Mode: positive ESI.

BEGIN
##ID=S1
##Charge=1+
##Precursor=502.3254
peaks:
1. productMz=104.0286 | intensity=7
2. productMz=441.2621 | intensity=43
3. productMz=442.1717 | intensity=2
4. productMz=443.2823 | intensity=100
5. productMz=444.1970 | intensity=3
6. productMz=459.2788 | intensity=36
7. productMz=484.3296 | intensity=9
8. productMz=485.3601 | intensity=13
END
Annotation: Composition C24H50NNaO6P+; not identified further. This scan alone may not settle the call. Much of the strong signal is not assigned to this ion. Retention 1321 s.

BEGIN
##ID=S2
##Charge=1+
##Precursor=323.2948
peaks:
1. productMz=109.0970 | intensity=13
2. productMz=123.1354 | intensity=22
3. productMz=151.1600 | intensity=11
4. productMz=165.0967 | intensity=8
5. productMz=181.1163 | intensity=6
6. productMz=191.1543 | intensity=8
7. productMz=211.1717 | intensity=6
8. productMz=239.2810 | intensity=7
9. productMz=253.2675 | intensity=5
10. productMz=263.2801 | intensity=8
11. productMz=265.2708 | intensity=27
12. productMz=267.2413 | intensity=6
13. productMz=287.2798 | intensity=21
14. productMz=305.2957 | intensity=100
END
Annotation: Composition C21H39O2+; not identified further. This scan alone may not settle the call. Much of the strong signal is not assigned to this ion. Retention 1340 s.

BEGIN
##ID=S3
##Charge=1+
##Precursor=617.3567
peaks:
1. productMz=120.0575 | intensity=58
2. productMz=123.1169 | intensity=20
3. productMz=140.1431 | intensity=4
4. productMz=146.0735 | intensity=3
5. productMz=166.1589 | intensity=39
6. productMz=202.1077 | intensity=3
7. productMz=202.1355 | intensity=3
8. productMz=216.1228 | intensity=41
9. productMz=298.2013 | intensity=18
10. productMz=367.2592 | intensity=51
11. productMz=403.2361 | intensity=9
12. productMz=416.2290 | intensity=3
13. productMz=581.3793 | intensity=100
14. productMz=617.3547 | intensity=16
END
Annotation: Losses from the precursor: HCl to 581.3793. Fragments with one fitting formula: 166.1589 C11H20N+, 123.1169 C9H15+. Retention 1353 s.

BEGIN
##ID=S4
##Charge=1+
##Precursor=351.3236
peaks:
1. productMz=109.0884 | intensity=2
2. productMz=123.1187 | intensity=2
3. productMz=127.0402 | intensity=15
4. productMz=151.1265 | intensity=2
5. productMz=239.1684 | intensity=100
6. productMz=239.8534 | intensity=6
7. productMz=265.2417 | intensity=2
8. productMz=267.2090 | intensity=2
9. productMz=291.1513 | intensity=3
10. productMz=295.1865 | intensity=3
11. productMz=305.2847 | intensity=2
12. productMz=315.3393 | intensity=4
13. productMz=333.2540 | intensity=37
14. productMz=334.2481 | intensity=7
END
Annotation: Ion formula probably C19H39N6+. This scan alone may not settle the call. Much of the strong signal is not assigned to this ion. Retention 1394 s.

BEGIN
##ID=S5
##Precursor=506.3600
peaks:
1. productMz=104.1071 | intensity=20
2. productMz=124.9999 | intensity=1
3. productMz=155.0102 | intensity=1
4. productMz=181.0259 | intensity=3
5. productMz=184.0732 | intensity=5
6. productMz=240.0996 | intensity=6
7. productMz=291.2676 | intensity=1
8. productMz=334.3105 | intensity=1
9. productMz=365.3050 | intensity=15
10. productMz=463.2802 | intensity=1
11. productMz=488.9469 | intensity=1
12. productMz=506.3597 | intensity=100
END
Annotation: C26H53NO6P+; most likely C26H52NO6P as [M+H]+. No structure assigned. Retention 1394 s.
Annotated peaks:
- 506.3597 precursor
- 365.3050 C23H41O3+
- 334.3105 C22H40NO+
- 240.0996 C8H19NO5P+
- 184.0732 C5H15NO4P+
- 181.0259 C5H10O5P+
- 124.9999 C2H6O4P+
- 104.1071 C5H14NO+

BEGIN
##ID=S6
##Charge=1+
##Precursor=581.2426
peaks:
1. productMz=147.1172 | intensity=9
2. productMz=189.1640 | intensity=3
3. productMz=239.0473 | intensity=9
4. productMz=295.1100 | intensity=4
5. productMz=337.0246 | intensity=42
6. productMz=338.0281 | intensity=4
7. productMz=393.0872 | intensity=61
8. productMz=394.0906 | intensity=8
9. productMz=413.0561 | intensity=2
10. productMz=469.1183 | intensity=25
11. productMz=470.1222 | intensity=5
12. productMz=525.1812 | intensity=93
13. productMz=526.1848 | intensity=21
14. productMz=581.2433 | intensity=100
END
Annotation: Losses from the precursor: C4H8 to 525.1812. Fragments with one fitting formula: 147.1172 C11H15+. Retention 1439 s.

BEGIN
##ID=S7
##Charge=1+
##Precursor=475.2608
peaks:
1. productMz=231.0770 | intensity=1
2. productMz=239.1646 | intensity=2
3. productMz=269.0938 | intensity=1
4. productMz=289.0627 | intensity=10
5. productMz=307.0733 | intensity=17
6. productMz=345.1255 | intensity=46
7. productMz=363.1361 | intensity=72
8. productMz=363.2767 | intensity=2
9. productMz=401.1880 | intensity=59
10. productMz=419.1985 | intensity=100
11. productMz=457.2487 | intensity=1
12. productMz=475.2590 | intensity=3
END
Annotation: Candidate ion formulas, none certain: C27H40O5P+ (97% of fragment height); C26H39N2O4S+ (100% of fragment height); C29H35N2O4+ (97% of fragment height). Losses from the precursor: C4H8 to 419.1985. Retention 1477 s.

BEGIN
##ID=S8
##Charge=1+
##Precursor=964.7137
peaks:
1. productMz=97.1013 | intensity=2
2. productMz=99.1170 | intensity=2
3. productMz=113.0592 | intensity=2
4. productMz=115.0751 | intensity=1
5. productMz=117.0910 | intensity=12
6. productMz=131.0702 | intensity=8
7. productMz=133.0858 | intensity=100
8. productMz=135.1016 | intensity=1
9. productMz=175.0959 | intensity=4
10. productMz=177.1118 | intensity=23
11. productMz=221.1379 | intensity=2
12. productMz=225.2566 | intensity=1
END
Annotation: Tentatively CCCCCCCCCCCCCCCCOCCOCCOCCOCCOCCOCCOCCOCCOCCOCCOCCOCCOCCOCCOCCOCCO or a related isomer (C48H98O17, [M+NH4]+). Retention 1490 s.
Structure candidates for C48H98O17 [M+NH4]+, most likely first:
- 0.29 CCCCCCCCCCCCCCCCOCCOCCOCCOCCOCCOCCOCCOCCOCCOCCOCCOCCOCCOCCOCCOCCO
- 0.71 none of these
Annotated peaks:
- 177.1118 C8H17O4+
- 175.0959 C8H15O4+
- 133.0858 C6H13O3+
- 131.0702 C6H11O3+
- 117.0910 C6H13O2+

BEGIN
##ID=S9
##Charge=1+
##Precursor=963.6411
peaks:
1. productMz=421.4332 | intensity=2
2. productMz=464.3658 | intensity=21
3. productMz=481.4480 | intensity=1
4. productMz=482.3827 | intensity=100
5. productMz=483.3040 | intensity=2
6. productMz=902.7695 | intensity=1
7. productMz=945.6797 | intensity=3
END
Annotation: A weak lead: LPE 18:0, C23H48NO7P, [2M+H]+. This ion alone may not settle the call. Retention 1528 s.
Annotated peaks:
- 482.3827 C28H52NO5+

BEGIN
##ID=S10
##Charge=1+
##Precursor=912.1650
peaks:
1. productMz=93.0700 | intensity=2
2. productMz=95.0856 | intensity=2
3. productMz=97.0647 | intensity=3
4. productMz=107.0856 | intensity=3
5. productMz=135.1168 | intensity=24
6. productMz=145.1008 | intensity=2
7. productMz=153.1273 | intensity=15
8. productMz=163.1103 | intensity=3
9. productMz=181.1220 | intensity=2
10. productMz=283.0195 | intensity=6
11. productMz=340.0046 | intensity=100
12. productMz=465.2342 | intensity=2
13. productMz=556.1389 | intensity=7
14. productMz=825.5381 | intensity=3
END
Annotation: Tentatively 3-Hydroxy-3-methylglutaryl-CoA, CC(O)(CC(=O)O)CC(=O)SCCNC(=O)CCNC(=O)C(O)C(C)(C)COP(=O)(O)OP(=O)(O)OCC1OC(n2cnc3c(N)ncnc32)C(O)C1OP(=O)(O)O or a related isomer (C27H44N7O20P3S, [M+H]+). Retention 1528 s.
Structure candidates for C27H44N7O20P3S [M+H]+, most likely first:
- 0.38 3-Hydroxy-3-methylglutaryl-CoA, CC(O)(CC(=O)O)CC(=O)SCCNC(=O)CCNC(=O)C(O)C(C)(C)COP(=O)(O)OP(=O)(O)OCC1OC(n2cnc3c(N)ncnc32)C(O)C1OP(=O)(O)O
- 0.62 none of these
Annotated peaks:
- 135.1168 C10H15+

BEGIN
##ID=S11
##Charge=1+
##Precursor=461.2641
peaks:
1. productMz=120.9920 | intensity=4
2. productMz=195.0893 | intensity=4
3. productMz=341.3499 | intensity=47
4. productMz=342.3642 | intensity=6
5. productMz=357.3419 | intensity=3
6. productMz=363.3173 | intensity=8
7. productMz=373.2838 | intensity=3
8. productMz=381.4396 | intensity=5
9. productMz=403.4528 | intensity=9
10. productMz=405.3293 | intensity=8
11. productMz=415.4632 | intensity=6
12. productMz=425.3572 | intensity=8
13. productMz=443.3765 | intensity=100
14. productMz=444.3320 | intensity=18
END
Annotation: Composition C21H43NaO7P+; not identified further. This scan alone may not settle the call. Much of the strong signal is not assigned to this ion. Retention 1533 s.

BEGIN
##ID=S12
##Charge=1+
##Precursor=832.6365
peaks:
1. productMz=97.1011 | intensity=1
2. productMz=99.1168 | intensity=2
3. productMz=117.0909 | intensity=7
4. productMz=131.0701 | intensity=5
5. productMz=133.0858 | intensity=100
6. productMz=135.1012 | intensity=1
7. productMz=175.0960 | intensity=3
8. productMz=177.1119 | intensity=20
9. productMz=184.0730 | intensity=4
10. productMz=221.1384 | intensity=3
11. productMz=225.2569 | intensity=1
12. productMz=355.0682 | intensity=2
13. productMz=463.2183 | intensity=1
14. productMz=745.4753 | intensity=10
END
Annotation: Tentatively CCCCCCCCCCCCCCCCOCCOCCOCCOCCOCCOCCOCCOCCOCCOCCOCCOCCOCCO or a related isomer (C42H86O14, [M+NH4]+). Retention 1536 s.
Structure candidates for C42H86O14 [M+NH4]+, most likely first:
- 0.34 CCCCCCCCCCCCCCCCOCCOCCOCCOCCOCCOCCOCCOCCOCCOCCOCCOCCOCCO
- 0.66 none of these
Annotated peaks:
- 177.1119 C8H17O4+
- 133.0858 C6H13O3+
- 131.0701 C6H11O3+
- 117.0909 C6H13O2+

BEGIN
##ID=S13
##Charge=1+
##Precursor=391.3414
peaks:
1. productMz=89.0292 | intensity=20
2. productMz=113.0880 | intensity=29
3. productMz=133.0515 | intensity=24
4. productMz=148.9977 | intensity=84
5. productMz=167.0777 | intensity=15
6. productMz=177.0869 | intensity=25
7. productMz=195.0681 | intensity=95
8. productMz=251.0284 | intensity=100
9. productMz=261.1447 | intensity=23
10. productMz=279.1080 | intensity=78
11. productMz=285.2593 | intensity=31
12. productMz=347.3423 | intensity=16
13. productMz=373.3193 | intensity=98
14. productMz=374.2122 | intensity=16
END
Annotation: Composition C22H47O5+; not identified further. This scan alone may not settle the call. Much of the strong signal is not assigned to this ion. Retention 1541 s.

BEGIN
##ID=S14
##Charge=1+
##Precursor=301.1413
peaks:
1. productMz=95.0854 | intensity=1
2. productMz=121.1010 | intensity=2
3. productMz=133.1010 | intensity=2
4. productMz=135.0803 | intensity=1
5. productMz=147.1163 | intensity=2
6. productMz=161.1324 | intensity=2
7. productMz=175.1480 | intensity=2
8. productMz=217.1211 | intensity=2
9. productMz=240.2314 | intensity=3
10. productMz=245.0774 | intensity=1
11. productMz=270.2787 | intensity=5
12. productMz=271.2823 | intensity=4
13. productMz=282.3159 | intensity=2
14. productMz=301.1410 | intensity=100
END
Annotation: Ion formula probably C16H22NaO4+. The call may need more than this one scan. Retention 1541 s.

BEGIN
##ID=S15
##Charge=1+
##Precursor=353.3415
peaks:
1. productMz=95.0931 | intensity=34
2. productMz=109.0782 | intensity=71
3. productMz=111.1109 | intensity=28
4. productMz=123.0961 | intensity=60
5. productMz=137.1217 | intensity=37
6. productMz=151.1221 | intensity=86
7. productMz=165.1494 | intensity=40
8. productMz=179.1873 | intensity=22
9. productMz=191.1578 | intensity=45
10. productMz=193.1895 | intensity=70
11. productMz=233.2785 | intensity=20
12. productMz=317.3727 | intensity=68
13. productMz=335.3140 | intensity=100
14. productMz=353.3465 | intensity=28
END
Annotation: Composition C23H45O2+; not identified further. This scan alone may not settle the call. Much of the strong signal is not assigned to this ion. Retention 1545 s.

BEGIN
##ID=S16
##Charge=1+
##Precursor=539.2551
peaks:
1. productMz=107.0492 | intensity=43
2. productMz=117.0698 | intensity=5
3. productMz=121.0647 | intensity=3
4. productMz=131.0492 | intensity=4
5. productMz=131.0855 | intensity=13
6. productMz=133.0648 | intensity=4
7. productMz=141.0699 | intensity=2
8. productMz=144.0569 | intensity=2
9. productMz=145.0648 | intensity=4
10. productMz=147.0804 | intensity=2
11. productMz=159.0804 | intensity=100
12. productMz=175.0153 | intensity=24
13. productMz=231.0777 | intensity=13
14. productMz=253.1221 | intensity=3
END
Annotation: Candidate ion formulas, none certain: C31H40O6P+ (98% of fragment height). Fragments with one fitting formula: 131.0855 C10H11+. Retention 1575 s.

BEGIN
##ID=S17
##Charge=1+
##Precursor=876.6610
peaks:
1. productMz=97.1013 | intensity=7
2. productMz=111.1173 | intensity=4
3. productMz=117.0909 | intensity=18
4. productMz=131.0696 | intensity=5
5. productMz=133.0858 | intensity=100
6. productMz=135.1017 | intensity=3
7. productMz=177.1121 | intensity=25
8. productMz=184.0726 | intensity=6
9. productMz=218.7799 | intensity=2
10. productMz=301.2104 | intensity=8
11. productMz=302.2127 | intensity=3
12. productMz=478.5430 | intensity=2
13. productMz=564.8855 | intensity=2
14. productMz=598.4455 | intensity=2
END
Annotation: C44H94NO15+; most likely C44H90O15 as [M+NH4]+. No structure assigned. Retention 1583 s.
Structure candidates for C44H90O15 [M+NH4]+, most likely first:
- 0.48 CCCCCCCCCCCCCCCCOCCOCCOCCOCCOCCOCCOCCOCCOCCOCCOCCOCCOCCOCCO
- 0.52 none of these
Annotated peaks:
- 177.1121 C8H17O4+
- 133.0858 C6H13O3+
- 131.0696 C6H11O3+
- 117.0909 C6H13O2+
- 97.1013 C7H13+

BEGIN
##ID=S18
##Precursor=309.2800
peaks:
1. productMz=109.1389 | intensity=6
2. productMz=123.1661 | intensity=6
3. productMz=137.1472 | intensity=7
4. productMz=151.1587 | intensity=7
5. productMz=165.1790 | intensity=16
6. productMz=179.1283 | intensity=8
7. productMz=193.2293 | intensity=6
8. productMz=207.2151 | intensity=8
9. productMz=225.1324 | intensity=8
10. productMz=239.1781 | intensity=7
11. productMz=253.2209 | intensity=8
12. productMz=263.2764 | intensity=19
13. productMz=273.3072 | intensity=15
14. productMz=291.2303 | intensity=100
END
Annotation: Composition C20H37O2+; not identified further. This scan alone may not settle the call. Much of the strong signal is not assigned to this ion. Retention 1618 s.

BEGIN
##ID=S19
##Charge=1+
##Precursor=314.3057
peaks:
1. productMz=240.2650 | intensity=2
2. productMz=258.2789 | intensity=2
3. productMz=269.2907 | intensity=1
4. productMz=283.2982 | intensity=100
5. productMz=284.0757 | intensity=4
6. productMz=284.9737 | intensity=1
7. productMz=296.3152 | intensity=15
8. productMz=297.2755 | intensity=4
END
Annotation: Composition C19H40NO2+; not identified further. Retention 1632 s.

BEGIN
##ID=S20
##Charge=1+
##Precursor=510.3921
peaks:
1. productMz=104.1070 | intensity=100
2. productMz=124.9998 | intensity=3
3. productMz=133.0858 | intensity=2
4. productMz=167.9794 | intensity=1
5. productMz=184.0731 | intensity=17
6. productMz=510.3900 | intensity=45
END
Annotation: Likely the lipid LPC O-18:0 (C26H56NO6P, [M+H]+). Retention 1633 s.
Annotated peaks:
- 510.3900 precursor
- 184.0731 C5H15NO4P+
- 104.1070 C5H14NO+

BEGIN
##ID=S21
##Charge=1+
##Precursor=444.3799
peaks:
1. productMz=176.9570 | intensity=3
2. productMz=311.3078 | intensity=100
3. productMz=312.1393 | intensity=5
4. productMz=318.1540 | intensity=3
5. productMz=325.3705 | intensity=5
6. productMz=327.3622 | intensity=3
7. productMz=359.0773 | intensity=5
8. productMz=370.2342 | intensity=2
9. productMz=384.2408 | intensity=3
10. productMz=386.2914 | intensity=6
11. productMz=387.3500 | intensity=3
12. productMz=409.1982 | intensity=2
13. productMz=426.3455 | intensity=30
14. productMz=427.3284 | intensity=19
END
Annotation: Candidate ion formulas, none certain: C24H50N3O4+ (42% of fragment height). Retention 1649 s.

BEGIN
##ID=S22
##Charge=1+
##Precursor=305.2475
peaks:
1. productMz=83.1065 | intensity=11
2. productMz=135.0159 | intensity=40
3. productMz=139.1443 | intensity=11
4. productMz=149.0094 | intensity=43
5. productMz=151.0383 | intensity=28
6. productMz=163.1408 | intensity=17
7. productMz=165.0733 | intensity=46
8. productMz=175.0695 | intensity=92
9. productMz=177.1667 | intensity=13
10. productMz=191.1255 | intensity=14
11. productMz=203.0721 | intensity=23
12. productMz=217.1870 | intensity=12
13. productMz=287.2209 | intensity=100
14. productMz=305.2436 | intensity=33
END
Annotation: Composition C20H33O2+; not identified further. This scan alone may not settle the call. Much of the strong signal is not assigned to this ion. Retention 1659 s.

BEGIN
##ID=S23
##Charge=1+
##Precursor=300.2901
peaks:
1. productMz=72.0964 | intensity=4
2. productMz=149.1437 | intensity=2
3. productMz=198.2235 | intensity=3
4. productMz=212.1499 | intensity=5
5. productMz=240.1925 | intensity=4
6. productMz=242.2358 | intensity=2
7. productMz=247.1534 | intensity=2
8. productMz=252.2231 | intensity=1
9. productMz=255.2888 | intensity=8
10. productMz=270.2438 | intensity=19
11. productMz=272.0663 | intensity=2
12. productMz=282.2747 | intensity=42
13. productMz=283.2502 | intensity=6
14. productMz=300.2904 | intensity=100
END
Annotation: Composition C18H38NO2+; not identified further. Retention 1660 s.

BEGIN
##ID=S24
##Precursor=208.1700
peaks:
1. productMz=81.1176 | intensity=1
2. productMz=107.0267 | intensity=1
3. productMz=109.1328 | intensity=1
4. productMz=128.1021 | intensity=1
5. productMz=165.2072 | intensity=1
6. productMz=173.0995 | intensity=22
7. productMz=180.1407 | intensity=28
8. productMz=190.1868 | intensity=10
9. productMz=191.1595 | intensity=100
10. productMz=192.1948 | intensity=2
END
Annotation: Composition C13H22NO+; not identified further. This scan alone may not settle the call. Much of the strong signal is not assigned to this ion. Retention 1684 s.

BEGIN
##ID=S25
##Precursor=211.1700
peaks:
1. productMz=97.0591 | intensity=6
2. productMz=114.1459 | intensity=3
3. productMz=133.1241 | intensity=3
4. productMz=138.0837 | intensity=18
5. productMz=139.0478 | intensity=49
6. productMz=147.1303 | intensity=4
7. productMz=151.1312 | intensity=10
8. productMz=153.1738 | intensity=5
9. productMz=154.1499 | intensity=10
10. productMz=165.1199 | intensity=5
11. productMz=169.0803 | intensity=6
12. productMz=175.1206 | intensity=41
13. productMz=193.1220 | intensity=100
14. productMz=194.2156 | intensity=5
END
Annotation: Composition C13H23O2+; not identified further. This scan alone may not settle the call. Much of the strong signal is not assigned to this ion. Retention 1685 s.

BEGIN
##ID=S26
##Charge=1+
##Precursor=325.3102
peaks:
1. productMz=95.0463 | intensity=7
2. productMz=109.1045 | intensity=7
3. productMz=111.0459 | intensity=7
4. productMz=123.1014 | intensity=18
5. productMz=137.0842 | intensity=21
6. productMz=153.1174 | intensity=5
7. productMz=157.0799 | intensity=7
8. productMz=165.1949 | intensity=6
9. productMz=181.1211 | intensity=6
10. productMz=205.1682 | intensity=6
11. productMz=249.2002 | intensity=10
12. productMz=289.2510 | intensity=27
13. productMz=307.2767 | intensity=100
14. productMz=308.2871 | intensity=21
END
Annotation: Ion formula probably C21H41O2+. This scan alone may not settle the call. Much of the strong signal is not assigned to this ion. Retention 1694 s.

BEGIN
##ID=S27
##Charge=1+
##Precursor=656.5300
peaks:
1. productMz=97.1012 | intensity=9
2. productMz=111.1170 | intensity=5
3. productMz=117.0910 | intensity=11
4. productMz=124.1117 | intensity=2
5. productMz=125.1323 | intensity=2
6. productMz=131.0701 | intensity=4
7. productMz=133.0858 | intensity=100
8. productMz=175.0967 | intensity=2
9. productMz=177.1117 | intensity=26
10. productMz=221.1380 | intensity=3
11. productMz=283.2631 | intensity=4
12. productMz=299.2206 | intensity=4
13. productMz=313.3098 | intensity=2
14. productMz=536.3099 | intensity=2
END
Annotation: Tentatively CCCCCCCCCCCCCCCCOCCOCCOCCOCCOCCOCCOCCOCCOCCO or a related isomer (C34H70O10, [M+NH4]+). Retention 1705 s.
Structure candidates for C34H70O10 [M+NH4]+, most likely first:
- 0.62 CCCCCCCCCCCCCCCCOCCOCCOCCOCCOCCOCCOCCOCCOCCO
- 0.38 none of these
Annotated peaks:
- 299.2206 C17H31O4+
- 117.0910 C6H13O2+
- 111.1170 C8H15+
- 97.1012 C7H13+

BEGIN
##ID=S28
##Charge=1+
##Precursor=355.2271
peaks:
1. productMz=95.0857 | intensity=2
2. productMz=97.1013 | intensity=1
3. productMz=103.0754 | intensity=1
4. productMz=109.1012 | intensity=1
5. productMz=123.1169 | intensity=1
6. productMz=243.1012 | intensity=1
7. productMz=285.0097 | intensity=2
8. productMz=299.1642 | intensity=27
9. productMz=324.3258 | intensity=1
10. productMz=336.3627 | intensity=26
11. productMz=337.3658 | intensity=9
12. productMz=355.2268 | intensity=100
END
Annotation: Losses from the precursor: C4H8 to 299.1642. Fragments with one fitting formula: 109.1012 C8H13+, 95.0857 C7H11+. Retention 1716 s.

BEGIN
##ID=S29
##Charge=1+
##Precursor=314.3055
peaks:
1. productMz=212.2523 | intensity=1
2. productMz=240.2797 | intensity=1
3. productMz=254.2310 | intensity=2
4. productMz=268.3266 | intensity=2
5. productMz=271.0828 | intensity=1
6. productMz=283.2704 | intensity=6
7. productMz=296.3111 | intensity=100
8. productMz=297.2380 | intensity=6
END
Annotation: Ion formula probably C19H40NO2+. Much of the strong signal is not assigned to this ion. Retention 1727 s.

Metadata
Species: Homo sapiens
MS platform: LTQ Orbitrap Velos
Run details: time: 36 h; treatment: mock infection; material: primary human airway epithelial cells; method: lipidomics, positive mode, LTQ Orbitrap Velos, HSS T3 column; extract: MPLEx chloroform/methanol, organic phase
Data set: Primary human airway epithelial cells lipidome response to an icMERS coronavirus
